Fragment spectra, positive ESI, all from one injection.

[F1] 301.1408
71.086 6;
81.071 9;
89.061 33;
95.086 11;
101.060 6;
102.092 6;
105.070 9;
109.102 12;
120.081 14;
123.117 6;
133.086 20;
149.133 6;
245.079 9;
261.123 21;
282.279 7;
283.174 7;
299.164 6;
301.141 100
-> Precursor loses C4H8 to 245.079. Fragments with one fitting formula: 149.133 C11H17+, 133.086 C6H13O3+, 123.117 C9H15+, 120.081 C8H10N+, 109.102 C8H13+, 105.070 C8H9+, 102.092 C5H12NO+, 101.060 C5H9O2+, 95.086 C7H11+, 89.061 C4H9O2+, 81.071 C6H9+, 71.086 C5H11+. Possible markers: 133.086 (polyethylene glycol unit), 120.081 (phenylalanine immonium), 89.061 (polyethylene glycol unit). No formula scored well. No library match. It comes off at 14.8 min.

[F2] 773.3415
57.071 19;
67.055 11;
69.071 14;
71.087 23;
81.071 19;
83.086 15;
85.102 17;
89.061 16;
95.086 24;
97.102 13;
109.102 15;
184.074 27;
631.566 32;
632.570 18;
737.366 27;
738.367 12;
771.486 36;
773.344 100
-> Precursor loses HCl to 737.366. Fragments with one fitting formula: 109.102 C8H13+, 97.102 C7H13+, 95.086 C7H11+, 89.061 C4H9O2+, 85.102 C6H13+, 83.086 C6H11+, 81.071 C6H9+, 67.055 C5H7+. Possible markers: 89.061 (polyethylene glycol unit). No formula scored well. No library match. It comes off at 14.8 min.

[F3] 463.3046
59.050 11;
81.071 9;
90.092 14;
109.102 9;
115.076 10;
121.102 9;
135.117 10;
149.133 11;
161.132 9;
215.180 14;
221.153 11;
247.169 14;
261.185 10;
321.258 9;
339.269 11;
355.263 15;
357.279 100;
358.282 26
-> Best ion formula, uncertain: C27H43O6+. Confidence 0.65. It comes off at 14.8 min.
Fragment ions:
m/z 59.050 C3H7O+
m/z 81.071 C6H9+
m/z 109.102 C8H13+
m/z 115.076 C6H11O2+
m/z 121.102 C9H13+
m/z 135.117 C10H15+
m/z 149.133 C11H17+
m/z 161.132 C12H17+
m/z 215.180 C16H23+
m/z 221.153 C14H21O2+
m/z 247.169 C16H23O2+
m/z 261.185 C17H25O2+
m/z 321.258 C24H33+ loss of C3H10O6
m/z 339.269 C24H35O+ loss of C3H8O5
m/z 355.263 C24H35O2+ loss of C3H8O4
m/z 357.279 C24H37O2+ loss of C3H6O4

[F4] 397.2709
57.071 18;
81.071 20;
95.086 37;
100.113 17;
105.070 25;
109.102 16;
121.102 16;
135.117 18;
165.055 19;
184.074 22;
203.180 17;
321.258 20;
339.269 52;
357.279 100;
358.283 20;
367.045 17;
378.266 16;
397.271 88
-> Best ion formula, uncertain: C24H38NaO3+. Confidence 0.60. It comes off at 14.8 min.
Fragment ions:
m/z 81.071 C6H9+
m/z 95.086 C7H11+
m/z 105.070 C8H9+
m/z 109.102 C8H13+
m/z 121.102 C9H13+
m/z 135.117 C10H15+
m/z 165.055 C9H9O3+
m/z 203.180 C15H23+ loss of C9H15NaO3
m/z 321.258 C24H33+ loss of H5NaO3
m/z 339.269 C24H35O+ loss of H3NaO2
m/z 397.271 C24H38NaO3+ (precursor)

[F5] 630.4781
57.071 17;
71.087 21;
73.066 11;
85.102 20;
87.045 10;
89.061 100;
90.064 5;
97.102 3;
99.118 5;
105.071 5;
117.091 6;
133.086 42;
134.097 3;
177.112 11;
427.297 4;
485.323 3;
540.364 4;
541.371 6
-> [M+NH4]+ of C31H64O11; a weak lead is CCCCCCCCCCCOCCOCCOCCOCCOCCOCCOCCOCCOCCOCCO or something close to it. Class: Organooxygen compounds. Confidence 0.59. It comes off at 14.8 min.
Fragment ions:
m/z 57.071 C4H9+
m/z 71.087 C5H11+
m/z 73.066 C4H9O+
m/z 85.102 C6H13+
m/z 87.045 C4H7O2+
m/z 89.061 C4H9O2+
m/z 99.118 C7H15+
m/z 105.071 C8H9+
m/z 117.091 C6H13O2+
m/z 133.086 C6H13O3+
m/z 177.112 C8H17O4+
Chance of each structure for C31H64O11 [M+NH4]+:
CCCCCCCCCCCOCCOCCOCCOCCOCCOCCOCCOCCOCCOCCO, p=0.59
not listed, p=0.41

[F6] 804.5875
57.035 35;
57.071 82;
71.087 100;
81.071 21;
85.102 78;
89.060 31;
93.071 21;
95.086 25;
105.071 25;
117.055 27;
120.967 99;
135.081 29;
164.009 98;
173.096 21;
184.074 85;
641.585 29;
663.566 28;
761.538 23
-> Best ion formula, uncertain: C45H84NNaO7P+. Class: Glycerophospholipids. Confidence 0.84. It comes off at 14.8 min.
Fragment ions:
m/z 57.071 C4H9+
m/z 71.087 C5H11+
m/z 81.071 C6H9+
m/z 85.102 C6H13+
m/z 93.071 C7H9+
m/z 95.086 C7H11+
m/z 105.071 C8H9+
m/z 117.055 C5H9O3+
m/z 135.081 C9H11O+
m/z 164.009 C2H8NNaO4P+
m/z 173.096 C12H13O+
m/z 761.538 C42H77NNaO7P+•

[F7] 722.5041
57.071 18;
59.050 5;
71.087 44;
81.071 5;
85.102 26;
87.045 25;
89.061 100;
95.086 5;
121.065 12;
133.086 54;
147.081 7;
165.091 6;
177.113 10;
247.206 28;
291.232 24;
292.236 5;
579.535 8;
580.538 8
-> [M+NH4]+ of C37H68O12; a weak lead is CCCCCCCCCc1ccc(OCCOCCOCCOCCOCCOCCOCCOCCOCCOCCOCCO)cc1 or something close to it. Class: Phenol ethers. Confidence 0.52. It comes off at 14.8 min.
Fragment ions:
m/z 57.071 C4H9+
m/z 59.050 C3H7O+
m/z 71.087 C5H11+
m/z 81.071 C6H9+
m/z 85.102 C6H13+
m/z 87.045 C4H7O2+
m/z 89.061 C4H9O2+
m/z 95.086 C7H11+
m/z 121.065 C8H9O+
m/z 133.086 C6H13O3+
m/z 147.081 C10H11O+
m/z 165.091 C10H13O2+
m/z 177.113 C8H17O4+
m/z 247.206 C17H27O+
m/z 291.232 C19H31O2+
Chance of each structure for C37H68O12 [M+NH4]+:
CCCCCCCCCc1ccc(OCCOCCOCCOCCOCCOCCOCCOCCOCCOCCOCCO)cc1, p=0.37
CCCCCCC(C)(C)c1ccc(OCCOCCOCCOCCOCCOCCOCCOCCOCCOCCOCCO)cc1, p=0.11
CCC(C)CCC(CC)c1ccc(OCCOCCOCCOCCOCCOCCOCCOCCOCCOCCOCCO)cc1, p=0.06
not listed, p=0.46

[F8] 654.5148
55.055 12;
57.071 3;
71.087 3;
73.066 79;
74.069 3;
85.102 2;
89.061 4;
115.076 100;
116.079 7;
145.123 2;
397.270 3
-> Best ion formula, uncertain: C34H72NO10+. Confidence 0.64. It comes off at 14.8 min.
Fragment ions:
m/z 55.055 C4H7+
m/z 73.066 C4H9O+
m/z 115.076 C6H11O2+

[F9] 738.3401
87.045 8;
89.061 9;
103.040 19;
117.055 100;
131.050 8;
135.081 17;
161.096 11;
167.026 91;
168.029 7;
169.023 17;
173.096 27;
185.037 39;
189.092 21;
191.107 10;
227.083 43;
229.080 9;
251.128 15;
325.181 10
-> Fragments with one fitting formula: 135.081 C9H11O+, 117.055 C5H9O3+, 103.040 C4H7O3+, 89.061 C4H9O2+, 87.045 C4H7O2+. No formula scored well. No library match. It comes off at 14.8 min.

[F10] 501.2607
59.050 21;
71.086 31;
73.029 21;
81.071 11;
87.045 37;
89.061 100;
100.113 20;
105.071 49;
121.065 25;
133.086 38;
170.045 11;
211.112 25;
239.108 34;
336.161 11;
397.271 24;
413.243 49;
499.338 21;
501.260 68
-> Fragments with one fitting formula: 105.071 C8H9+, 100.113 C6H14N+, 89.061 C4H9O2+, 87.045 C4H7O2+, 81.071 C6H9+, 73.029 C3H5O2+, 71.086 C5H11+. Possible markers: 89.061 (polyethylene glycol unit). No formula scored well. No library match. It comes off at 14.8 min.

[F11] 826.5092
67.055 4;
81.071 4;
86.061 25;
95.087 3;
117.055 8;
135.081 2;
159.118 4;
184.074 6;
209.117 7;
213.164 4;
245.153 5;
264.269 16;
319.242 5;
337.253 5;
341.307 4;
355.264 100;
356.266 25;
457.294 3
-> Fragments with one fitting formula: 117.055 C5H9O3+, 86.061 C4H8NO+. No formula scored well. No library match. It comes off at 14.8 min.

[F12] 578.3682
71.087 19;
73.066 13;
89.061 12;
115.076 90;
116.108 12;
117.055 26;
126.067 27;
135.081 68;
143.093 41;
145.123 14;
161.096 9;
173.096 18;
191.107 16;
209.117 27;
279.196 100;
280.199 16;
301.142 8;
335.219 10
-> Best ion formula, uncertain: C32H52NO8+. This ion alone may not settle the call. Confidence 0.77. It comes off at 14.8 min.
Fragment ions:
m/z 71.087 C5H11+
m/z 73.066 C4H9O+
m/z 115.076 C6H11O2+
m/z 117.055 C5H9O3+
m/z 135.081 C9H11O+
m/z 145.123 C8H17O2+
m/z 161.096 C11H13O+
m/z 173.096 C12H13O+
m/z 191.107 C12H15O2+
m/z 209.117 C12H17O3+
m/z 279.196 C17H27O3+

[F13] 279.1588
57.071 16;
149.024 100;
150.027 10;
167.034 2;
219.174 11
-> [M+H]+ of C16H22O4; a weak lead is Dibutyl phthalate, CCCCOC(=O)c1ccccc1C(=O)OCCCC or something close to it. Class: Benzene and substituted derivatives. Confidence 0.55. It comes off at 14.8 min.
Fragment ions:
m/z 57.071 C4H9+
m/z 149.024 C8H5O3+ loss of C8H18O
Chance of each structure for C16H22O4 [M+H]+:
Dibutyl phthalate, CCCCOC(=O)c1ccccc1C(=O)OCCCC, p=0.55
Diisobutyl phthalate, CC(C)COC(=O)c1ccccc1C(=O)OCC(C)C, p=0.11
not listed, p=0.34

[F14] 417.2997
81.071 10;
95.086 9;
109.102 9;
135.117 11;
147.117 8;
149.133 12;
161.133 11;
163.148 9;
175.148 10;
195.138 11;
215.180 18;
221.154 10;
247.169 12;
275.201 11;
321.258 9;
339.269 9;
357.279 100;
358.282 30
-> Best ion formula, uncertain: C26H41O4+. Class: Steroids and steroid derivatives. Confidence 0.79. It comes off at 14.7 min.
Fragment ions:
m/z 81.071 C6H9+
m/z 95.086 C7H11+
m/z 109.102 C8H13+
m/z 135.117 C10H15+
m/z 147.117 C11H15+
m/z 149.133 C11H17+
m/z 161.133 C12H17+
m/z 163.148 C12H19+
m/z 175.148 C13H19+
m/z 195.138 C12H19O2+
m/z 215.180 C16H23+
m/z 221.154 C14H21O2+ loss of C12H20O2
m/z 247.169 C16H23O2+ loss of C10H18O2
m/z 275.201 C18H27O2+ loss of C8H14O2
m/z 321.258 C24H33+ loss of C2H8O4
m/z 339.269 C24H35O+ loss of C2H6O3
m/z 357.279 C24H37O2+ loss of C2H4O2

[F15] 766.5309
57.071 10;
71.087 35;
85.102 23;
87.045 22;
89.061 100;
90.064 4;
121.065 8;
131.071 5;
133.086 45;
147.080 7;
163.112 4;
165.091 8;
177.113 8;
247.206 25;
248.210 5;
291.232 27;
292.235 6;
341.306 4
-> [M+NH4]+ of C39H72O13; a weak lead is CCCCCCCCCc1ccc(OCCOCCOCCOCCOCCOCCOCCOCCOCCOCCOCCOCCO)cc1 or something close to it. Class: Phenol ethers. Confidence 0.53. It comes off at 14.8 min.
Fragment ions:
m/z 57.071 C4H9+
m/z 71.087 C5H11+
m/z 85.102 C6H13+
m/z 87.045 C4H7O2+
m/z 89.061 C4H9O2+
m/z 121.065 C8H9O+
m/z 131.071 C6H11O3+
m/z 133.086 C6H13O3+
m/z 147.080 C10H11O+
m/z 165.091 C10H13O2+
m/z 177.113 C8H17O4+
m/z 247.206 C17H27O+
m/z 291.232 C19H31O2+
m/z 341.306 C21H41O3+
Chance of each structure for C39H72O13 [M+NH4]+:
CCCCCCCCCc1ccc(OCCOCCOCCOCCOCCOCCOCCOCCOCCOCCOCCOCCO)cc1, p=0.34
CCCCCCC(C)(C)c1ccc(OCCOCCOCCOCCOCCOCCOCCOCCOCCOCCOCCOCCO)cc1, p=0.10
CCC(C)CCC(CC)c1ccc(OCCOCCOCCOCCOCCOCCOCCOCCOCCOCCOCCOCCO)cc1, p=0.06
CCCCC(CCCC)c1ccc(OCCOCCOCCOCCOCCOCCOCCOCCOCCOCCOCCOCCO)cc1, p=0.03
not listed, p=0.47

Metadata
Sample origin: Fusarium fujikuroi
Instrument: Q Exactive
Sample metadata: medium: low-nitrogen ICI medium (6 mM NH4NO3); material: culture extract; treatment: conditioned medium of R. solanacearum GMI1000 (ralsolamycin producer)
Dataset: Fusarium
Repository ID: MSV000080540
